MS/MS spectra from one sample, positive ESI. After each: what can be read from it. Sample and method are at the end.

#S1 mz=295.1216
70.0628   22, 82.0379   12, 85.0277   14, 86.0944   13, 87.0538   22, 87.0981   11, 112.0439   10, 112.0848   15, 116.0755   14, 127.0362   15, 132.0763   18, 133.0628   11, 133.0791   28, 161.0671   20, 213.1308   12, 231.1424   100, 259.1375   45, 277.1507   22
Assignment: Small ions: 87.0538 C3H7N2O+, 86.0944 C5H12N+, 82.0379 C3H4N3+. Formula: undetermined. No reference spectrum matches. Elutes at 6.9 min.

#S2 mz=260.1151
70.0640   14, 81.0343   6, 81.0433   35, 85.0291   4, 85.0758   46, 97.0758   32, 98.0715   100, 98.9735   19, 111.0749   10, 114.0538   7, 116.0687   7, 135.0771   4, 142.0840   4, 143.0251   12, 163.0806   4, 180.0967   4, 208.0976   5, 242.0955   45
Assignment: Small ions: 116.0687 C5H10NO2+, 85.0758 C4H9N2+, 70.0640 C4H8N+. Formula: undetermined. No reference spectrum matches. Elutes at 6.9 min.

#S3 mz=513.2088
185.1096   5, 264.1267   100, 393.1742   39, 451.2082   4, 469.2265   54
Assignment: Ranked ion formulas (unconfirmed): C21H38O12P+ (score 0.09, explains 100%). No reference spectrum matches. Elutes at 6.9 min.

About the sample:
Study design: Metabolites in vinegar were profiled by UPLC-QTOF-MS.
Preparation in this study: UPLC-QTOF-MS of vinegar, positive mode.
Sample: run type: pooled QC; method: positive mode UPLC-QTOF
Data set: Analysis of metabolites in vinegar using UPLC-Qtof-MS
